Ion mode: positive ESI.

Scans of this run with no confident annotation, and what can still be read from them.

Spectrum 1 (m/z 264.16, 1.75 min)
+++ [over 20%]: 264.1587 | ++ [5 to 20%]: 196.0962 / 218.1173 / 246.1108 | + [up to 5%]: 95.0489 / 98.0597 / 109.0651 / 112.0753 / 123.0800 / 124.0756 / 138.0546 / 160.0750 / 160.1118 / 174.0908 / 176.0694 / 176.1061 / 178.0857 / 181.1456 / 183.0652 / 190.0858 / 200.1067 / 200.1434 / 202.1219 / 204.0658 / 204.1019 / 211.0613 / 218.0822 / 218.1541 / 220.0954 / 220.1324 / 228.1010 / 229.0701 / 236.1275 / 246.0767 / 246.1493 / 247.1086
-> Low-mass fragments fit 160.1118 C11H14N+, 124.0756 C7H10NO+, 95.0489 C6H7O+. No confident formula. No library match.

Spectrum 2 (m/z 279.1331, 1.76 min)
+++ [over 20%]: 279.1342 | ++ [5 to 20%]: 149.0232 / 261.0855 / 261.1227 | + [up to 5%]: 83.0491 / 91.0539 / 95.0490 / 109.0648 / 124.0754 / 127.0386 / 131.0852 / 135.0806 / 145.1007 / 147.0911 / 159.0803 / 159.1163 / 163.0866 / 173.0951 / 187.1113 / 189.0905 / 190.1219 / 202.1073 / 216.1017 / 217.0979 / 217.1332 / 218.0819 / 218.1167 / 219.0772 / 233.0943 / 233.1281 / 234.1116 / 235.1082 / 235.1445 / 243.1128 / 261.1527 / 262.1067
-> Low-mass fragments fit 159.1163 C12H15+, 147.0911 C9H11N2+, 135.0806 C9H11O+, 131.0852 C10H11+, 127.0386 C6H7O3+, 124.0754 C7H10NO+, 109.0648 C7H9O+, 95.0490 C6H7O+, 91.0539 C7H7+, 83.0491 C5H7O+. No confident formula. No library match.

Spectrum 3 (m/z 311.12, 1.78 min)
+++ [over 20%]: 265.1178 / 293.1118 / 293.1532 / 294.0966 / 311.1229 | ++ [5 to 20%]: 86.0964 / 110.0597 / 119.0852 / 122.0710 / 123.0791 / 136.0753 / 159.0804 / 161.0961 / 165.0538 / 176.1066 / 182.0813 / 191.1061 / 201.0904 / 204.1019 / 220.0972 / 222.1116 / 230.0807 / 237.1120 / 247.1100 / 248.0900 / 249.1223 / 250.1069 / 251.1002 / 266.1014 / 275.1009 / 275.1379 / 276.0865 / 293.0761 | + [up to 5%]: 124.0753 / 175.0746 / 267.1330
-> Low-mass fragments fit 136.0753 C8H10NO+, 124.0753 C7H10NO+, 119.0852 C9H11+, 110.0597 C6H8NO+, 86.0964 C5H12N+. Possible markers: 136.0753 (tyrosine immonium). No confident formula. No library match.

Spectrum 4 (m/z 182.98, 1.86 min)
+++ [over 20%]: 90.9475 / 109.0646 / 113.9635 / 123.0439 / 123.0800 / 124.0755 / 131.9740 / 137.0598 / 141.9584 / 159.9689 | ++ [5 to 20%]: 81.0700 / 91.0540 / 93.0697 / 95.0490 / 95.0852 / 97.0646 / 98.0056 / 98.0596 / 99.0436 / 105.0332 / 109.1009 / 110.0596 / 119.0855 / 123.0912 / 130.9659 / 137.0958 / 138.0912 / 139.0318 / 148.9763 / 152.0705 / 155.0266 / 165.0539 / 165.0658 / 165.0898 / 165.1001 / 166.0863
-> Likely inorganic or metal-containing ion. A better scan would help confirm this. Confidence 0.78.

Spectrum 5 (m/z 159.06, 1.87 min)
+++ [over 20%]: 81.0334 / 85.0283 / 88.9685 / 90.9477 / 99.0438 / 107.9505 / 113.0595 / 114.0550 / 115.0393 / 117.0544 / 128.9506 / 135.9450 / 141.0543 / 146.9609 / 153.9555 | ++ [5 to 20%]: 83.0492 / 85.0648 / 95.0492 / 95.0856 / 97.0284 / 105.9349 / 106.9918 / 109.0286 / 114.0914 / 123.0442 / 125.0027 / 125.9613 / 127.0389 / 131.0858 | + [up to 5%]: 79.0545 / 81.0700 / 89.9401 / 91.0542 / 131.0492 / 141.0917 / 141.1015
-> Low-mass fragments fit 95.0492 C6H7O+, 85.0648 C5H9O+, 83.0492 C5H7O+, 81.0334 C5H5O+. No confident formula. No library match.

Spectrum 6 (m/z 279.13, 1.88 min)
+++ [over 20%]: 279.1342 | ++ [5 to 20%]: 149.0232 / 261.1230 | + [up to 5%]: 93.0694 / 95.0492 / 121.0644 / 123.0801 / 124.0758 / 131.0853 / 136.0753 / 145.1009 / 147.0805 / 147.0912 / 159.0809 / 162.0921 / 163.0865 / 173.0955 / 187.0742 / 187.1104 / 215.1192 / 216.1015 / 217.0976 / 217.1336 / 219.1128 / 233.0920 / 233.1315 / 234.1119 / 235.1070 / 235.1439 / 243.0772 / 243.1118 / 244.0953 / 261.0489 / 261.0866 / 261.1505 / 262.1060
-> Low-mass fragments fit 136.0753 C8H10NO+, 124.0758 C7H10NO+, 121.0644 C8H9O+, 95.0492 C6H7O+, 93.0694 C7H9+. No confident formula. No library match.

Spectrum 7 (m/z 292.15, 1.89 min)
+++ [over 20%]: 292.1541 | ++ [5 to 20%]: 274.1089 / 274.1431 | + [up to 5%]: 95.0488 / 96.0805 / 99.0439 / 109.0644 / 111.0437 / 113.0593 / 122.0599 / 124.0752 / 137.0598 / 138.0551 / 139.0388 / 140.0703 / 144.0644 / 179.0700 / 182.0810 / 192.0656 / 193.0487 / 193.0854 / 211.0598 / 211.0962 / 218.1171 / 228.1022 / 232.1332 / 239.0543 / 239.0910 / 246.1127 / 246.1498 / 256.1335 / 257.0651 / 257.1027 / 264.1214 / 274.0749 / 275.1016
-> Low-mass fragments fit 140.0703 C7H10NO2+, 139.0388 C7H7O3+, 124.0752 C7H10NO+, 122.0599 C7H8NO+, 113.0593 C6H9O2+, 111.0437 C6H7O2+, 109.0644 C7H9O+, 99.0439 C5H7O2+, 96.0805 C6H10N+, 95.0488 C6H7O+. No confident formula. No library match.

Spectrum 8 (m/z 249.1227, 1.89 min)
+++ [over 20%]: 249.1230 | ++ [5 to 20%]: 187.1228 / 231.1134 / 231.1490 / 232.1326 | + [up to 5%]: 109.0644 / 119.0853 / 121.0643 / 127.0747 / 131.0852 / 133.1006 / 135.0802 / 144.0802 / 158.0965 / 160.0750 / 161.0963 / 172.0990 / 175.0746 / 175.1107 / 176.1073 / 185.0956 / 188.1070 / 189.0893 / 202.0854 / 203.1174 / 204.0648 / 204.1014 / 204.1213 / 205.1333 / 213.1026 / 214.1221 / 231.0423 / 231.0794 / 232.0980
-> Low-mass fragments fit 160.0750 C10H10NO+, 158.0965 C11H12N+, 144.0802 C10H10N+, 131.0852 C10H11+. No confident formula. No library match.

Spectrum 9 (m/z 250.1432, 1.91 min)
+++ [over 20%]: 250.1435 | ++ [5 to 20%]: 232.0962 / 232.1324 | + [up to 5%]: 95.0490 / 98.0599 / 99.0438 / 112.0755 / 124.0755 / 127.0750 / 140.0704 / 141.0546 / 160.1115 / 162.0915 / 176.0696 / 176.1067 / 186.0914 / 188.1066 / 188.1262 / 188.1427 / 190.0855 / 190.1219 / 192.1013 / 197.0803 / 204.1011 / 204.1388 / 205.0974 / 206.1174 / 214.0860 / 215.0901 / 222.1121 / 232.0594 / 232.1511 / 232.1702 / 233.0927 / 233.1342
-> Low-mass fragments fit 160.1115 C11H14N+, 141.0546 C7H9O3+, 140.0704 C7H10NO2+, 127.0750 C7H11O2+, 124.0755 C7H10NO+, 112.0755 C6H10NO+, 99.0438 C5H7O2+, 98.0599 C5H8NO+, 95.0490 C6H7O+. No confident formula. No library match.

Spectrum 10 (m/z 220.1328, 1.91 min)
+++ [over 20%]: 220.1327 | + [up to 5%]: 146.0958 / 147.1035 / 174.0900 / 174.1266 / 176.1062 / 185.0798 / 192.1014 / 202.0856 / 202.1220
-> Low-mass fragments fit 146.0958 C10H12N+. No confident formula. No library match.

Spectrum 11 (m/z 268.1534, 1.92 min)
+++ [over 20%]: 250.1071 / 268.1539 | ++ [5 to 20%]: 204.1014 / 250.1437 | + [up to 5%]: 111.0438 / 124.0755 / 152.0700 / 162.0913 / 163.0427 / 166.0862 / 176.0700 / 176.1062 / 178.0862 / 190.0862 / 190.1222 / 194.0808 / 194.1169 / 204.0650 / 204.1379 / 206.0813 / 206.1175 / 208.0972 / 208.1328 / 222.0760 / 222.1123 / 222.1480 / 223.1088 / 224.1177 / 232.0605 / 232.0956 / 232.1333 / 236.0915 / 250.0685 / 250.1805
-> Low-mass fragments fit 166.0862 C9H12NO2+, 152.0700 C8H10NO2+. No confident formula. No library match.

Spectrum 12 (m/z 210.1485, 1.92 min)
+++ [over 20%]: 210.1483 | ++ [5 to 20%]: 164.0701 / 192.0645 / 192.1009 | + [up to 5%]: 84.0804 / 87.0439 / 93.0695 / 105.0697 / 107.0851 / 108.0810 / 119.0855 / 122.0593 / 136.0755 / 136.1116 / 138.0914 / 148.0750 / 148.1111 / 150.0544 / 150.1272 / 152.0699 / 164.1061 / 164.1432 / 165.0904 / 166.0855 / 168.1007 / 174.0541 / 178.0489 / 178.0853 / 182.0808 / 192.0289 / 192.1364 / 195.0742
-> Low-mass fragments fit 164.1432 C11H18N+, 150.1272 C10H16N+, 138.0914 C8H12NO+, 136.1116 C9H14N+, 136.0755 C8H10NO+, 122.0593 C7H8NO+, 119.0855 C9H11+, 108.0810 C7H10N+, 107.0851 C8H11+, 87.0439 C4H7O2+. No confident formula. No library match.

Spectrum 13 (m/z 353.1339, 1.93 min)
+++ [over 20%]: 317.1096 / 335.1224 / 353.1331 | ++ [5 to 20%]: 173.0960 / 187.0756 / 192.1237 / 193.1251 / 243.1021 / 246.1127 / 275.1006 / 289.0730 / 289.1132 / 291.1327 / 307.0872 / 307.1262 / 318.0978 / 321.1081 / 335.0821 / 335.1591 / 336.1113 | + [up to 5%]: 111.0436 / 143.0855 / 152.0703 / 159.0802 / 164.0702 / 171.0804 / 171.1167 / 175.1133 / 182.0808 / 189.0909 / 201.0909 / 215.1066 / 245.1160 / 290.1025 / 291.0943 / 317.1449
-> No confident formula. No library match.

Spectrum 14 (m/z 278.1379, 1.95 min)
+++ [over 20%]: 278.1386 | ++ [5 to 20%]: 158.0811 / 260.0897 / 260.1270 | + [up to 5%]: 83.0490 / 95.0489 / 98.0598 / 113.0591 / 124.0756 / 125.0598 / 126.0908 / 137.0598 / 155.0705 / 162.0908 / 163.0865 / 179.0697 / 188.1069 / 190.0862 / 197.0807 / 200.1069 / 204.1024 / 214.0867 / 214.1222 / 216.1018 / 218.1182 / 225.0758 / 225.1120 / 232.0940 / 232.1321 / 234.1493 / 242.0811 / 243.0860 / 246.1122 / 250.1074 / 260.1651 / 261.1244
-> Low-mass fragments fit 158.0811 C7H12NO3+, 155.0705 C8H11O3+, 137.0598 C8H9O2+, 126.0908 C7H12NO+, 125.0598 C7H9O2+, 124.0756 C7H10NO+, 113.0591 C6H9O2+, 98.0598 C5H8NO+, 95.0489 C6H7O+, 83.0490 C5H7O+. No confident formula. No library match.

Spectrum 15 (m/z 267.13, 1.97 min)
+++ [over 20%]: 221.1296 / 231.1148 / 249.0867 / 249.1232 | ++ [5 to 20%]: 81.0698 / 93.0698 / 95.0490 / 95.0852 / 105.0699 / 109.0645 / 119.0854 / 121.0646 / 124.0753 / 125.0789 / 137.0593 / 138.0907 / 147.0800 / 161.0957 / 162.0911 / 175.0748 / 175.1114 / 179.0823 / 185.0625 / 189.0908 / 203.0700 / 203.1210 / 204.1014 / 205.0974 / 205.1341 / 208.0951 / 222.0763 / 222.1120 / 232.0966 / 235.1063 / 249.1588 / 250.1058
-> Reads as calcium adduct ion (CaC10H27O3S+). Confidence 0.51.

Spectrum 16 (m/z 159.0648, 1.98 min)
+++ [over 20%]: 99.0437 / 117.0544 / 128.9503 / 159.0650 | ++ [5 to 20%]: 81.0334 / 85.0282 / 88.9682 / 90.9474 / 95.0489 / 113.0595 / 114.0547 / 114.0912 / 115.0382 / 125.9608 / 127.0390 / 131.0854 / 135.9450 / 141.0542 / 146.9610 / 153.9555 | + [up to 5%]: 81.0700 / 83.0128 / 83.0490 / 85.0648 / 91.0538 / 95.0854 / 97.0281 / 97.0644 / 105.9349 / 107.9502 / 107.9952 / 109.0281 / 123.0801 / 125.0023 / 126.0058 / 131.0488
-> Low-mass fragments fit 141.0542 C7H9O3+, 127.0390 C6H7O3+, 117.0544 C5H9O3+, 114.0547 C5H8NO2+, 113.0595 C6H9O2+, 99.0437 C5H7O2+, 97.0281 C5H5O2+, 95.0489 C6H7O+, 91.0538 C7H7+, 85.0648 C5H9O+, 85.0282 C4H5O2+, 83.0128 C4H3O2+, 81.0700 C6H9+, 81.0334 C5H5O+. No confident formula. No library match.
